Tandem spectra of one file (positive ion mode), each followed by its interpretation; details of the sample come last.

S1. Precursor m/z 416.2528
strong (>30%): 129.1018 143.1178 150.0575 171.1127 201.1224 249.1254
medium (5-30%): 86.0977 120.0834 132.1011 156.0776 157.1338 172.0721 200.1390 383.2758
Fragments with one fitting formula: 157.1338 C8H17N2O+, 143.1178 C7H15N2O+, 129.1018 C6H13N2O+. Candidate ion formulas, none certain: C23H34N3O4+ (66% of fragment height). tR 3.5 min.

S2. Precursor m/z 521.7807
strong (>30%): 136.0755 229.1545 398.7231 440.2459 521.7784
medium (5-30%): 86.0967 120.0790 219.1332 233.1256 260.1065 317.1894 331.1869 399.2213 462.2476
Fragments with one fitting formula: 136.0755 C8H10NO+, 86.0967 C5H12N+. Possible markers: 136.0755 (tyrosine immonium), 86.0967 (leucine or isoleucine immonium). tR 3.5 min.

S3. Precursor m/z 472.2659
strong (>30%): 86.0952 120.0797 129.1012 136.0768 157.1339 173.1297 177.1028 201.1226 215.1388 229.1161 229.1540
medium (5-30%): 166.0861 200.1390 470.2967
Fragments with one fitting formula: 157.1339 C8H17N2O+, 120.0797 C8H10N+. Possible markers: 120.0797 (phenylalanine immonium). tR 3.5 min.

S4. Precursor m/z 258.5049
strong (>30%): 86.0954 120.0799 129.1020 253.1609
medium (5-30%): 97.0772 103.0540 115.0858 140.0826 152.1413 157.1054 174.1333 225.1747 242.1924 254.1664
No confident match or formula. tR 3.5 min.

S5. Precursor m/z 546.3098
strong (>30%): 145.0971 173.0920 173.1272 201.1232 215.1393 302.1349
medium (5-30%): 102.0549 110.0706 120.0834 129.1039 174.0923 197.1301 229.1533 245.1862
Best ion formula, uncertain: C24H44N5O9+. (p = 0.65). tR 3.5 min.
Fragment ions: m/z 102.0549 C4H8NO2+; m/z 110.0706 C5H8N3+; m/z 145.0971 C6H13N2O2+; m/z 173.0920 C7H13N2O3+; m/z 173.1272 C8H17N2O2+; m/z 201.1232 C9H17N2O3+; m/z 215.1393 C10H19N2O3+; m/z 229.1533 C11H21N2O3+; m/z 245.1862 C12H25N2O3+; m/z 302.1349 C12H20N3O6+

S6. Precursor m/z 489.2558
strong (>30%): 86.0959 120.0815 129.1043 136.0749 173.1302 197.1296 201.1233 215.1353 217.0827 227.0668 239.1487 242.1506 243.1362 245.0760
Fragments with one fitting formula: 86.0959 C5H12N+. Possible markers: 86.0959 (leucine or isoleucine immonium). tR 3.5 min.

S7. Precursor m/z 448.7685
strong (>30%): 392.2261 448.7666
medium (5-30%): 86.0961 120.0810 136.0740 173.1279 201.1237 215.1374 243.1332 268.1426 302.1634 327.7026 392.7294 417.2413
Fragments with one fitting formula: 120.0810 C8H10N+, 86.0961 C5H12N+. Possible markers: 120.0810 (phenylalanine immonium), 86.0961 (leucine or isoleucine immonium). tR 3.5 min.

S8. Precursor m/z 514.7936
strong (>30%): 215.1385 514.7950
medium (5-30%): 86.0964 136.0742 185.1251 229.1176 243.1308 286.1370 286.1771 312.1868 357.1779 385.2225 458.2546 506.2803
Fragments with one fitting formula: 86.0964 C5H12N+. Possible markers: 86.0964 (leucine or isoleucine immonium). tR 3.5 min.

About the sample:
Organism or sample type: Homo sapiens
Acquired on: maXis
Sample: method: Bruker maXis Impact II, C18 reversed-phase LC-MS/MS; material: sputum; extract: ethyl acetate and methanol; clinical group: cystic fibrosis
Project: Longitudinal CF Sputum Samples
Tags: Cystic Fibrosis
Accession: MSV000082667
